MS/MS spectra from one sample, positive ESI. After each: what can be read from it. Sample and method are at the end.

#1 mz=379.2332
pk 362.2075 1.00 C19H28N3O4+ loss of NH3; pk 250.0693 0.33; pk 361.2823 0.20
-> Ion formula probably C19H31N4O4+. (p = 0.62). RT 1245 s.

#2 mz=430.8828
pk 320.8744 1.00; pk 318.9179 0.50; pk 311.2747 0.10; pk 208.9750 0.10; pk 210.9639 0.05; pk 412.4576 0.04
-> Reads as inorganic or metal-containing ion. A better scan would help confirm this. (p = 0.78). RT 1254 s.

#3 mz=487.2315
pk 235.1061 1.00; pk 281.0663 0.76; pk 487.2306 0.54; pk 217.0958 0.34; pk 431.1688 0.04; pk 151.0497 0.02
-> Candidate ion formulas, none certain: C26H32N4NaO4+ (100% of fragment height). RT 1285 s.

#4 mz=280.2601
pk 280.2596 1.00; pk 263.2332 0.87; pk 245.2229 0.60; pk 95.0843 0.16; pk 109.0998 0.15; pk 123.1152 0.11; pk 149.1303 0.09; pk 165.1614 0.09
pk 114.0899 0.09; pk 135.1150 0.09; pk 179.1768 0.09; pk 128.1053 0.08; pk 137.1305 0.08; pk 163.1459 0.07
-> Losses from the precursor: NH3 to 263.2332, H2O + NH3 to 245.2229. RT 1292 s.

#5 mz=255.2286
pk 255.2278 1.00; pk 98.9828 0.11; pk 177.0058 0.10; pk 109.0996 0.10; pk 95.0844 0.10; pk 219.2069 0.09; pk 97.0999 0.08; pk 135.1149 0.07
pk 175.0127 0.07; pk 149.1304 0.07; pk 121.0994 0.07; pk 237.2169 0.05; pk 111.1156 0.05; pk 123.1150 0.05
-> Losses from the precursor: H2O to 237.2169, 2 H2O to 219.2069. RT 1294 s.

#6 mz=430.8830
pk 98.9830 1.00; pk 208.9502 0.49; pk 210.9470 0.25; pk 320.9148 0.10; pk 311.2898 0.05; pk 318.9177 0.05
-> Reads as inorganic or metal-containing ion. (p = 0.80). RT 1318 s.

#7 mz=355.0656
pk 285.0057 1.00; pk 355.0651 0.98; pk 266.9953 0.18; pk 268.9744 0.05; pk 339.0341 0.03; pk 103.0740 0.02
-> Reads as siloxane background ion. (p = 0.95). RT 1325 s.

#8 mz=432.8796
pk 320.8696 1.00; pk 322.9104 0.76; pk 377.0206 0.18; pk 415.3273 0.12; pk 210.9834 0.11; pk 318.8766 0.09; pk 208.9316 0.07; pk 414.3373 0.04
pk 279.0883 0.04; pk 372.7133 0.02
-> Reads as inorganic or metal-containing ion. A better scan would help confirm this. (p = 0.75). RT 1351 s.

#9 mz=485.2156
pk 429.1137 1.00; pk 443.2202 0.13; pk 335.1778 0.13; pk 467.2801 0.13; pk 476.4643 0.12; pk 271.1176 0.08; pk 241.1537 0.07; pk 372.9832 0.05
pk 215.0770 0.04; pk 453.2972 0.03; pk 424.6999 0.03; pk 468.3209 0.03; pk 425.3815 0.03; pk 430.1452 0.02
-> Ion formula probably C25H34NaO8+. A better scan would help confirm this. Much of the strong signal is not assigned to this ion. RT 1378 s.

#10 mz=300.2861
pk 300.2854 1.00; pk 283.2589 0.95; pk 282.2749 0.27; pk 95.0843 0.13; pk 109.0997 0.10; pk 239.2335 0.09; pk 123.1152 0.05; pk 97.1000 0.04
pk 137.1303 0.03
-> Losses from the precursor: NH3 to 283.2589, H2O to 282.2749. RT 1380 s.

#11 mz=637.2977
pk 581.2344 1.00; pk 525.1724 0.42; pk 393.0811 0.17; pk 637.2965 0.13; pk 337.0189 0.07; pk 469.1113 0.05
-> Losses from the precursor: C4H8 to 581.2344. Candidate ion formulas, none certain: C31H45N2O12+ (96% of fragment height). RT 1387 s.

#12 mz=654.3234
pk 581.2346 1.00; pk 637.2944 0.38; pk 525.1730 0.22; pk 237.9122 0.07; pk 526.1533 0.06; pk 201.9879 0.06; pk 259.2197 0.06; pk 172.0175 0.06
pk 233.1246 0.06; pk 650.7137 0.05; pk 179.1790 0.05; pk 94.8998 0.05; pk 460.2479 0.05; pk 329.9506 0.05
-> Losses from the precursor: NH3 to 637.2944. Candidate ion formulas, none certain: C27H54NNaO13P+ (74% of fragment height). RT 1387 s.

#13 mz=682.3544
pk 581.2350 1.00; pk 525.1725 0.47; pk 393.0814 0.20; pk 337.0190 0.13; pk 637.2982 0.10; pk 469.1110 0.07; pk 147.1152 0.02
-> Candidate ion formulas, none certain: C36H53NNaO10+ (100% of fragment height). RT 1392 s.

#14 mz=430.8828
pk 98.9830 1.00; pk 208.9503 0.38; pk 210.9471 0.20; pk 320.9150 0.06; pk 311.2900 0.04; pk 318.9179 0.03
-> Reads as inorganic or metal-containing ion. (p = 0.80). RT 1436 s.

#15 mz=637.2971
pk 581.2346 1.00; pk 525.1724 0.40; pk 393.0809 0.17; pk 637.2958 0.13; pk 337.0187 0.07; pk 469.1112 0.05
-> Losses from the precursor: C4H8 to 581.2346. Candidate ion formulas, none certain: C31H45N2O12+ (92% of fragment height). RT 1454 s.

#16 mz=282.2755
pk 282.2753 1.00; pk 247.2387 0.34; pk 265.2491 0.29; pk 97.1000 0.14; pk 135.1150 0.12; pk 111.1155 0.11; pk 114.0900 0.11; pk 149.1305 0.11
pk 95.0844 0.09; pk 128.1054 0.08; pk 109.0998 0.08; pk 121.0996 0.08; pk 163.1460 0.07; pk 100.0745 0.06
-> Losses from the precursor: NH3 to 265.2491, H2O + NH3 to 247.2387. RT 1469 s.

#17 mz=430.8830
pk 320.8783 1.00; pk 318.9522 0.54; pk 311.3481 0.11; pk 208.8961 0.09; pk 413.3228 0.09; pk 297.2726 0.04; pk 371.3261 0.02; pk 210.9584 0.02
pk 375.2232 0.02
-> Reads as inorganic or metal-containing ion. A better scan would help confirm this. (p = 0.78). RT 1498 s.

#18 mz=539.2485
pk 159.0781 1.00 C9H12NaO+; pk 107.0477 0.40 C5H8NaO+; pk 175.0128 0.25; pk 231.0746 0.13; pk 131.0837 0.12; pk 184.0705 0.07; pk 133.0630 0.04; pk 131.0475 0.04
pk 117.0683 0.04; pk 145.0627 0.03; pk 121.0631 0.03; pk 147.0783 0.03; pk 253.1183 0.02; pk 284.2623 0.02
-> [M+Na]+ of C29H35F3N2O3, probably Siponimod, CCc1cc(C(C)=NOCc2ccc(C3CCCCC3)c(C(F)(F)F)c2)ccc1CN1CC(C(=O)O)C1. Class: Benzene and substituted derivatives. A better scan would help confirm this. (p = 0.86). RT 1501 s.
Candidates for C29H35F3N2O3 [M+Na]+, with the chance of each: Siponimod, CCc1cc(C(C)=NOCc2ccc(C3CCCCC3)c(C(F)(F)F)c2)ccc1CN1CC(C(=O)O)C1 (0.86); something else (0.14)

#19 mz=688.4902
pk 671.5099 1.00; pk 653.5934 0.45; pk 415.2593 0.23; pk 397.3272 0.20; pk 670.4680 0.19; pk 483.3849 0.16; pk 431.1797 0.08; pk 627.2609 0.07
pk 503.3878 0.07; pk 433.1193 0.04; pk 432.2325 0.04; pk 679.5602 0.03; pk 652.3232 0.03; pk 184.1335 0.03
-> Ion formula probably C37H71NO8P+. A better scan would help confirm this. Much of the strong signal is not assigned to this ion. RT 1531 s.

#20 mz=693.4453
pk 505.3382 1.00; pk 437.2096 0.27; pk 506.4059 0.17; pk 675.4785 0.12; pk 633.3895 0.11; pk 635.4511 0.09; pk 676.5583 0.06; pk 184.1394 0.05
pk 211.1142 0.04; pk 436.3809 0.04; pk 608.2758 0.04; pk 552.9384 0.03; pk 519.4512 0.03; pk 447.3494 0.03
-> Ion formula probably C37H67NaO8P+. This ion alone may not settle the call. RT 1536 s.

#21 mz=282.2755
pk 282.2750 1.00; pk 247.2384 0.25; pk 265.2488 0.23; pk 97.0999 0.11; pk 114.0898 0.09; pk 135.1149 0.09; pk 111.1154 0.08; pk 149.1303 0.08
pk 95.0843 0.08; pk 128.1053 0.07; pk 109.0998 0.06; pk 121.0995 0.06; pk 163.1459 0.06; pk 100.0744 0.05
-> Losses from the precursor: NH3 to 265.2488, H2O + NH3 to 247.2384. RT 1538 s.

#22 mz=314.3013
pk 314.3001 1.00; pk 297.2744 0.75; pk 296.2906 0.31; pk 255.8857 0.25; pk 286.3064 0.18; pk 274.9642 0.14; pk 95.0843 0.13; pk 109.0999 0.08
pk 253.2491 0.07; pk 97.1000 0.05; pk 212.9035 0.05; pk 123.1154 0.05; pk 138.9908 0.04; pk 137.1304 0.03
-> Losses from the precursor: NH3 to 297.2744, H2O to 296.2906, CO to 286.3064. RT 1547 s.

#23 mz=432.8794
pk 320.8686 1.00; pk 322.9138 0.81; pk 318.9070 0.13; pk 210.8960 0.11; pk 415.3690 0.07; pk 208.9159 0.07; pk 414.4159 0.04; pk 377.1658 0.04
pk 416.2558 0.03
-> Reads as inorganic or metal-containing ion. (p = 0.80). RT 1549 s.

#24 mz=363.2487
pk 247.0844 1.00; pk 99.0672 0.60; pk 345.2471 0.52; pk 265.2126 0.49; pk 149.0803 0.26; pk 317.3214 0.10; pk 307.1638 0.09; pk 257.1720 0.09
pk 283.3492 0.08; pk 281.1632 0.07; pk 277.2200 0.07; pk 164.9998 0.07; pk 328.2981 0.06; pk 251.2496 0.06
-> Ion formula probably C20H36NaO4+. A better scan would help confirm this. Much of the strong signal is not assigned to this ion. RT 1583 s.

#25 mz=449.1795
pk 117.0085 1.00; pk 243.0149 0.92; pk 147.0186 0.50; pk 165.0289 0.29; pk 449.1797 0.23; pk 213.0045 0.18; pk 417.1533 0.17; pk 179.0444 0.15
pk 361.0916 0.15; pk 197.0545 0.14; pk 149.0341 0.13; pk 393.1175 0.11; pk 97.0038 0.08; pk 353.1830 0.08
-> Losses from the precursor: CH4O to 417.1533, C4H8 to 393.1175. RT 1590 s.

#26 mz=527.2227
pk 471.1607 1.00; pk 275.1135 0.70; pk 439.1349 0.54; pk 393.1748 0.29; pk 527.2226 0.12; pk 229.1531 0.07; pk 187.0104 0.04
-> Losses from the precursor: C4H8 to 471.1607. Candidate ion formulas, none certain: C24H35N2O11+ (93% of fragment height). RT 1598 s.

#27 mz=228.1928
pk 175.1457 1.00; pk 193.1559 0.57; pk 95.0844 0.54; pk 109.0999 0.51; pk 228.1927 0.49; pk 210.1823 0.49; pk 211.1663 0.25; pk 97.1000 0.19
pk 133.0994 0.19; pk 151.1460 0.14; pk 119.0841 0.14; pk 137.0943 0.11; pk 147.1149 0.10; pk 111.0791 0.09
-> Losses from the precursor: NH3 to 211.1663, H2O to 210.1823, H2O + NH3 to 193.1559. RT 1601 s.

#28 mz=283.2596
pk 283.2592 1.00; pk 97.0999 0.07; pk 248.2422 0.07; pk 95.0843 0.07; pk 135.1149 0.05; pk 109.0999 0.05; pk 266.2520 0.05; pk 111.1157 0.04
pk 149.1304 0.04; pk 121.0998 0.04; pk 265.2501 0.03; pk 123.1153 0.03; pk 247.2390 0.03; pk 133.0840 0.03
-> Losses from the precursor: H2O to 265.2501, 2 H2O to 247.2390. RT 1603 s.

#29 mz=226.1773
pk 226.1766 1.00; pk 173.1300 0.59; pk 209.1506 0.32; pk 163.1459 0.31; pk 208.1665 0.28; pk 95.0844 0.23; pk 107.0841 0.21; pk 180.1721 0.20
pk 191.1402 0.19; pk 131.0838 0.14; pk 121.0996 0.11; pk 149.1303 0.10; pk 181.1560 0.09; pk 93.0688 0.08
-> Losses from the precursor: NH3 to 209.1506, H2O to 208.1665, H2O + NH3 to 191.1402, CH2O2 to 180.1721. RT 1610 s.

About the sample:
Species: Homo sapiens
Instrument: LTQ Orbitrap Velos
Run details: time: 48 h; method: lipidomics LC-MS/MS, positive mode, C18 column, LTQ Orbitrap Velos; extract: MPLEx chloroform/methanol, organic phase (lipids); treatment: pandemic H1N1 influenza virus (Cal04); strain: Calu-3; material: cultured lung cells, lipid extract
Data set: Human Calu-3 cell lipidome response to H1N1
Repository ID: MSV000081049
